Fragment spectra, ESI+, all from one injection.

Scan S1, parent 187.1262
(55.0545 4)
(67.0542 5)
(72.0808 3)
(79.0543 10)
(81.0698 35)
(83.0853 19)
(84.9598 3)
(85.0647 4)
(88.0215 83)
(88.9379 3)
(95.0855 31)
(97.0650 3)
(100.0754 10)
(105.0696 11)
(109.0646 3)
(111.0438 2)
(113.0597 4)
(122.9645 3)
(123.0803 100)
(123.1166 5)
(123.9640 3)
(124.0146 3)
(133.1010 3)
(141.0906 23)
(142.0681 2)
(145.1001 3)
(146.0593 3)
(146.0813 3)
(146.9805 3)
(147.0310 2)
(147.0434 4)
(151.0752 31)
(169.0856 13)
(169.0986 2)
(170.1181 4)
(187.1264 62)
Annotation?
Ion formula probably C9H19N2S+. tR 6.4 min.

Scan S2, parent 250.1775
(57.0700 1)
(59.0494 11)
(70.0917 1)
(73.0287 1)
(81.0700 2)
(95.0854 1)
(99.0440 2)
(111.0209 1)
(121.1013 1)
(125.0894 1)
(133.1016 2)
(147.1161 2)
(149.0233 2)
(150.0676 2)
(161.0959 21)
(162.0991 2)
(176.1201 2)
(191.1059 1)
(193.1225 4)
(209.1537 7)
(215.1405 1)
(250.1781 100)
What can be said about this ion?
Ion formula C13H25NNaO2+; adduct and structure open. Another ion of the same compound would help confirm this. tR 6.4 min.

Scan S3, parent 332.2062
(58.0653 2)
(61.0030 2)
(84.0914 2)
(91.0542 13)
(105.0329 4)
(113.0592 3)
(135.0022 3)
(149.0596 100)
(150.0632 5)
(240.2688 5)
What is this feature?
Ion formula probably C16H30NO6+. The call may need more than this one scan. tR 6.4 min.
Peak assignments: 91.0542 = C7H7+ | 149.0596 = C9H9O2+

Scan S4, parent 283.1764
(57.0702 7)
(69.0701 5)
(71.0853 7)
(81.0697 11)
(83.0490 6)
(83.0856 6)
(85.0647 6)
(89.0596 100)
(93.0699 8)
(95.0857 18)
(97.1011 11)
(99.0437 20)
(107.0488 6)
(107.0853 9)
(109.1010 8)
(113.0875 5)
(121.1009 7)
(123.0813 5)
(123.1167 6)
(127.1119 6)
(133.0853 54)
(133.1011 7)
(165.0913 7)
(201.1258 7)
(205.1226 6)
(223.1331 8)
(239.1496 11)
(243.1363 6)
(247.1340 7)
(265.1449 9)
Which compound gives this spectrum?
Tentative formulas, best first: C13H23N4O3+ (92% of fragment height). The first would be C13H22N4O3 as [M+H]+. Assuming C13H23N4O3+: main product ions: 239.1496 C11H19N4O2+, 165.0913 C10H13O2+, 133.1011 C10H13+, 127.1119 C8H15O+, 123.1167 C9H15+, 123.0813 C8H11O+, 121.1009 C9H13+, 109.1010 C8H13+, 107.0853 C8H11+, 107.0488 C7H7O+, 99.0437 C5H7O2+, 97.1011 C7H13+, 95.0857 C7H11+, 93.0699 C7H9+, 85.0647 C5H9O+, 83.0856 C6H11+, 83.0490 C5H7O+, 81.0697 C6H9+, 71.0853 C5H11+, 69.0701 C5H9+, 57.0702 C4H9+. tR 6.4 min.

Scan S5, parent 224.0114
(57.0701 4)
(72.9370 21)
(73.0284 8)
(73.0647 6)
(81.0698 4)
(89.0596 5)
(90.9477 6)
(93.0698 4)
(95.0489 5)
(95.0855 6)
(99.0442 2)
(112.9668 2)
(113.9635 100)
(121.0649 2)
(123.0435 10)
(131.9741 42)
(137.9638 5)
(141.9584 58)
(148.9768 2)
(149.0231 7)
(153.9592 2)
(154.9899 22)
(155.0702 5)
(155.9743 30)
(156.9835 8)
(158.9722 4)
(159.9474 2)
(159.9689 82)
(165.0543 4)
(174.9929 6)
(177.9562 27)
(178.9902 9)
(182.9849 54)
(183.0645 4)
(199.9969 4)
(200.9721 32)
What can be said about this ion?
Probably not a sample metabolite as such: iron adduct ion, FeC7H10N3O2+. tR 6.4 min.

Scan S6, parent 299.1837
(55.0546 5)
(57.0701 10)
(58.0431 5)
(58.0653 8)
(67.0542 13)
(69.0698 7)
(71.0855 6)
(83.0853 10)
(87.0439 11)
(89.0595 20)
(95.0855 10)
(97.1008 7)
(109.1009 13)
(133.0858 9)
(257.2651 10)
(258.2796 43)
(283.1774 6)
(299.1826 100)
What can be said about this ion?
Fragments with one fitting formula: 133.0858 C6H13O3+, 109.1009 C8H13+, 97.1008 C7H13+, 95.0855 C7H11+, 89.0595 C4H9O2+, 87.0439 C4H7O2+, 83.0853 C6H11+, 71.0855 C5H11+, 69.0698 C5H9+, 67.0542 C5H7+, 58.0653 C3H8N+, 57.0701 C4H9+, 55.0546 C4H7+. Possible markers: 133.0858 (polyethylene glycol unit), 89.0595 (polyethylene glycol unit). tR 6.2 min.

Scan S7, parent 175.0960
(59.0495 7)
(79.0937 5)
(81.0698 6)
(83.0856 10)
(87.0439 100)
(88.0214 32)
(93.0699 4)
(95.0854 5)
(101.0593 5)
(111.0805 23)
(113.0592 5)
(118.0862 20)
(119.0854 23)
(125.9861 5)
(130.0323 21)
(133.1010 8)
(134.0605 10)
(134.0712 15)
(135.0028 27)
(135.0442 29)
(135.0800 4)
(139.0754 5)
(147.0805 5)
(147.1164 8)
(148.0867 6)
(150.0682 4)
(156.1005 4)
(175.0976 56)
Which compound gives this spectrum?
Likely formula C8H14O4 ([M+H]+, ion C8H15O4+). tR 6.4 min.

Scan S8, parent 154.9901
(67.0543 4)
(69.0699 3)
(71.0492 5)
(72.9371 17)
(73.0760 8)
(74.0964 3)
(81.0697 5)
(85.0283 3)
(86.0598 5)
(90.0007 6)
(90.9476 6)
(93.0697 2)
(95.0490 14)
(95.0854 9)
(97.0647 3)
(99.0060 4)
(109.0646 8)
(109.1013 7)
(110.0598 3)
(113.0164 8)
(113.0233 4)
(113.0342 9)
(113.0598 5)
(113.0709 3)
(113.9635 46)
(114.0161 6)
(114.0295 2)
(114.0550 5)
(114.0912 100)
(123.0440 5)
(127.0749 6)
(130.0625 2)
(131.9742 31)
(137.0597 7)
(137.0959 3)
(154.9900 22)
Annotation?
No annotation. tR 6.3 min.

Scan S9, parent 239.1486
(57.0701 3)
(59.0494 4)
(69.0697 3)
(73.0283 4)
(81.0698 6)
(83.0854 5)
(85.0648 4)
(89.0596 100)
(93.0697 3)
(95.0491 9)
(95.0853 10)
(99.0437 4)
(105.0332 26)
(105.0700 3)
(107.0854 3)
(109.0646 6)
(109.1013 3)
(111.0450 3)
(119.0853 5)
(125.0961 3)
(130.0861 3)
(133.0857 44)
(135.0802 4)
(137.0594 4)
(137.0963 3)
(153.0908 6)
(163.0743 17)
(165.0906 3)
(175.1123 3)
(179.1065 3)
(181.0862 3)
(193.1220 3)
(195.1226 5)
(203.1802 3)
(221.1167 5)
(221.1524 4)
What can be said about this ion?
Tentatively pentaethylene glycol, OCCOCCOCCOCCOCCO or a related isomer (C10H22O6, [M+H]+). tR 6.4 min.
Peak assignments: 81.0698 = C6H9+ | 83.0854 = C6H11+ | 89.0596 = C4H9O2+ | 95.0491 = C6H7O+ | 95.0853 = C7H11+ | 99.0437 = C5H7O2+ | 105.0332 = C7H5O+ | 109.0646 = C7H9O+ | 119.0853 = C9H11+ | 133.0857 = C6H13O3+ | 153.0908 = C9H13O2+ (loss of CH10O4) | 195.1226 = C8H19O5+ (loss of C2H4O)
Chance of each structure for C10H22O6 [M+H]+: pentaethylene glycol, OCCOCCOCCOCCOCCO, p=0.31 | other, p=0.69

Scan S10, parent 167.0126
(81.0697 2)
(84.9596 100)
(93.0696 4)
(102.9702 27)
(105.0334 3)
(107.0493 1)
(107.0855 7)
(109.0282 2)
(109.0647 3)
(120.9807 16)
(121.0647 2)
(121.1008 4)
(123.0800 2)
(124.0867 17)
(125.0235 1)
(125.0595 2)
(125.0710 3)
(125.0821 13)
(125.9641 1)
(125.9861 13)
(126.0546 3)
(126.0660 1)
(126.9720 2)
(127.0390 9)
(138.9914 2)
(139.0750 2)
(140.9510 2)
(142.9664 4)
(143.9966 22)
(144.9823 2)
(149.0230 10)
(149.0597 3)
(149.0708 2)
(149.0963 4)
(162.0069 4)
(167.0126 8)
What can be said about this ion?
Likely inorganic or metal-containing ion. tR 6.3 min.

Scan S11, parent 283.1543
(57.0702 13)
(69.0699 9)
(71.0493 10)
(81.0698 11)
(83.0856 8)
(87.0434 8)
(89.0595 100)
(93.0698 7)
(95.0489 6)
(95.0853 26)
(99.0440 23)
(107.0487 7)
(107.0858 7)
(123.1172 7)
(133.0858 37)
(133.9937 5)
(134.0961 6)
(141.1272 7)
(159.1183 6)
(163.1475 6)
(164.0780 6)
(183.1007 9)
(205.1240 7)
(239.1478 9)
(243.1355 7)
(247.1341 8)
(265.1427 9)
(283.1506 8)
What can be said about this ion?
Likely formula C15H22O5 ([M+H]+, ion C15H23O5+). This scan alone may not settle the call. tR 6.3 min.
Peak assignments: 57.0702 = C4H9+ | 69.0699 = C5H9+ | 71.0493 = C4H7O+ | 81.0698 = C6H9+ | 83.0856 = C6H11+ | 87.0434 = C4H7O2+ | 89.0595 = C4H9O2+ | 93.0698 = C7H9+ | 95.0489 = C6H7O+ | 95.0853 = C7H11+ | 99.0440 = C5H7O2+ | 107.0487 = C7H7O+ | 107.0858 = C8H11+ | 123.1172 = C9H15+ | 133.0858 = C6H13O3+ | 141.1272 = C9H17O+ | 163.1475 = C12H19+ | 183.1007 = C10H15O3+ | 265.1427 = C15H21O4+ (loss of H2O) | 283.1506 = precursor

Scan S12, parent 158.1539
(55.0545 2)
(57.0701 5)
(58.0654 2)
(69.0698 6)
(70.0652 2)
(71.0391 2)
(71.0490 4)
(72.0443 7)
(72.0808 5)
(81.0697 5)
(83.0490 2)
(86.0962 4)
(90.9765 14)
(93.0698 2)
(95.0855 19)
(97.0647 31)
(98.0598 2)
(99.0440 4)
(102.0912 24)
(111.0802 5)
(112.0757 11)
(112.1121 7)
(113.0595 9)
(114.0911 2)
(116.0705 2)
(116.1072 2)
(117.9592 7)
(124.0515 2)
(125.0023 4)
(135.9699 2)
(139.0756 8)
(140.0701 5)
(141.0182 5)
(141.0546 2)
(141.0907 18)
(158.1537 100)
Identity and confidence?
Likely formula C9H19NO ([M+H]+, ion C9H20NO+). tR 6.2 min.

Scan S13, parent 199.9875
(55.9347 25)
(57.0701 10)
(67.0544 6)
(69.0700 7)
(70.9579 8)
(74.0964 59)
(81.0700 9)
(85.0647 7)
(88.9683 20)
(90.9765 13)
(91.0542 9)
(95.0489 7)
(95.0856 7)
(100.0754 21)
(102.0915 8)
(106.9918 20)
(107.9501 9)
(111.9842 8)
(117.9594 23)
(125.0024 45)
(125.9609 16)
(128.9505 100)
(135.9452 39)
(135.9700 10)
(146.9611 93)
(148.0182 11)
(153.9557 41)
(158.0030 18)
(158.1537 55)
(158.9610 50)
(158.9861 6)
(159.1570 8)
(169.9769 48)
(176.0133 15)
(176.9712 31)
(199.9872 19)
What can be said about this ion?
Probably not a sample metabolite as such: iron adduct ion, FeC5H8N2O3+. tR 6.2 min.

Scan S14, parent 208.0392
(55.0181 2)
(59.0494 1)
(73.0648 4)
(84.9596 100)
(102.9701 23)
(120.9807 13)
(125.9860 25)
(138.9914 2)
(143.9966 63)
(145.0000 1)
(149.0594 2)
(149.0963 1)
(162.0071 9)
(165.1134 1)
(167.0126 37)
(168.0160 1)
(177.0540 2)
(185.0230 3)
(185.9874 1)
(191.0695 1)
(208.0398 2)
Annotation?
Probably not a sample metabolite as such: calcium adduct ion, CaC7H10N3O2+. This scan alone may not settle the call. tR 6.3 min.

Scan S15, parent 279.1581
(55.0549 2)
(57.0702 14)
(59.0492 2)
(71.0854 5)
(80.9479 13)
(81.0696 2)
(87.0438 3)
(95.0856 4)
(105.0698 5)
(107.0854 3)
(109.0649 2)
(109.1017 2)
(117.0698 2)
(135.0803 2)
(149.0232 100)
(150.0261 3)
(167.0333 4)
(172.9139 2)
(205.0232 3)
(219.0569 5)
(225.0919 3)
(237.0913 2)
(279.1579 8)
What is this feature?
Tentatively Dibutyl phthalate, CCCCOC(=O)c1ccccc1C(=O)OCCCC or a related isomer (C16H22O4, [M+H]+). Class: Benzene and substituted derivatives. tR 6.4 min.
Peak assignments: 57.0702 = C4H9+ | 71.0854 = C5H11+ | 105.0698 = C8H9+ | 149.0232 = C8H5O3+ | 167.0333 = C8H7O4+ | 279.1579 = precursor
Chance of each structure for C16H22O4 [M+H]+: Dibutyl phthalate, CCCCOC(=O)c1ccccc1C(=O)OCCCC, p=0.64 | Diisobutyl phthalate, CC(C)COC(=O)c1ccccc1C(=O)OCC(C)C, p=0.08 | other, p=0.28

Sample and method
Instrument: Q Exactive
Method: C18 positive ESI Q Exactive Plus
Run type: blank
Study: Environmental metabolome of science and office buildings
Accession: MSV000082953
